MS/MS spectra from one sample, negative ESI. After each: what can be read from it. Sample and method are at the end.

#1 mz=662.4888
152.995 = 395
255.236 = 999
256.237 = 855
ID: The ion is C36H70O8P-. The selected precursor is its M+1 isotope peak. Retention 10.9 min. CE 30.

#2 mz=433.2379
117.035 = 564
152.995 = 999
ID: Best ion formula, uncertain: C21H38O7P-. A better scan would help confirm this. Confidence 0.70. Retention 9.1 min. CE 30.
Peak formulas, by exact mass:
m/z 152.995 C3H6O5P-
m/z 117.035 C8H5O-

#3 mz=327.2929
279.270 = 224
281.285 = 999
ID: The ion is C20H39O3-. Class: Fatty Acyls. Confidence 1.00. Retention 8.4 min. CE 30.
Peak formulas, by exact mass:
m/z 281.285 C19H37O- (CH2O2 lost)
m/z 279.270 C19H35O- (CH4O2 lost)

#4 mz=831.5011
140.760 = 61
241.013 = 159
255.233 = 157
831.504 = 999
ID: The ion is C43H76O13P-. A better scan would help confirm this. Retention 9.4 min. CE 30.

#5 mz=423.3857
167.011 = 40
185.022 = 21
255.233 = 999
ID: Formula candidates: C27H51O3- (score 0.83, explains 63%). If right, neutral C27H52O3, [M-H]-. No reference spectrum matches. The spectrum may be mixed. Retention 8.5 min. CE 30.

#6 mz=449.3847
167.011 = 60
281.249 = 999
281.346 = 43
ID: Formula candidates: C25H53O6- (score 0.10, explains 0%). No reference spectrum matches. The spectrum may be mixed. Retention 9.0 min. CE 30.

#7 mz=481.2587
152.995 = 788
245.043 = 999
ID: Ion C22H42O9P-, likely [M-H]- of C22H43O9P; structure open. Confidence 0.82. Retention 9.1 min. CE 30.
Peak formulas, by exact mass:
m/z 245.043 C6H14O8P-
m/z 152.995 C3H6O5P-

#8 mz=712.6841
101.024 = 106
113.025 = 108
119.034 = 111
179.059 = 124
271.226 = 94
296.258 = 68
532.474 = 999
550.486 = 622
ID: Low-mass fragments fit 113.025 C5H5O3-, 101.024 C4H5O3-. No formula scored well. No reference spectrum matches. The spectrum may be mixed. Retention 10.5 min. CE 30.

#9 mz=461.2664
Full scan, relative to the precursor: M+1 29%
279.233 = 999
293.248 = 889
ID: Ion C23H42O7P-, likely [M-H]- of C23H43O7P; structure open. Confidence 0.72. Retention 8.5 min. CE 30.
Peak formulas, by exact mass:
m/z 293.248 C19H33O2- (C4H9O5P lost)
m/z 279.233 C18H31O2- (C5H11O5P lost)
Possible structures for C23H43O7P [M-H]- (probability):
CCCCCC=CCC=CCCCCCCCC(=O)OCC(O)COP(=O)(O)OCC 0.29
none of these 0.71

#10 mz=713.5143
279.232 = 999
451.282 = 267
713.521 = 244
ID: Probably PA 37:2, C40H75O8P, as [M-H]-. Confidence 0.72. Retention 8.9 min. CE 30.
Peak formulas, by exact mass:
m/z 451.282 C22H44O7P-
m/z 279.232 C18H31O2-

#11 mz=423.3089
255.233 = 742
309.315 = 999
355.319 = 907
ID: Best ion formula, uncertain: C23H44NaO5-. Another ion of the same compound would help confirm this. Confidence 0.64. Retention 9.4 min. CE 30.
Peak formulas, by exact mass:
m/z 309.315 C21H41O- (C2H3NaO4 lost)
m/z 255.233 C16H31O2- (C7H13NaO3 lost)

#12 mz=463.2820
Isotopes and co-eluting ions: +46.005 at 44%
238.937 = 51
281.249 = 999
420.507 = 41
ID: Best ion formula, uncertain: C25H39N2O6-. Confidence 0.51. Retention 8.9 min. CE 30.
Peak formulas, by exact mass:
m/z 281.249 C18H33O2- (C7H6N2O4 lost)

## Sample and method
Species: Ipomoea batatas
Acquired on: Shimadzu LCMS-9030
Method: reversed-phase C18, negative mode, Shimadzu LCMS-9030 qTOF
Strain: Blesbok
Extract: 80% methanol
Material: leaves
This injection: sample source: leaves Biological Replication; number: 1
Title: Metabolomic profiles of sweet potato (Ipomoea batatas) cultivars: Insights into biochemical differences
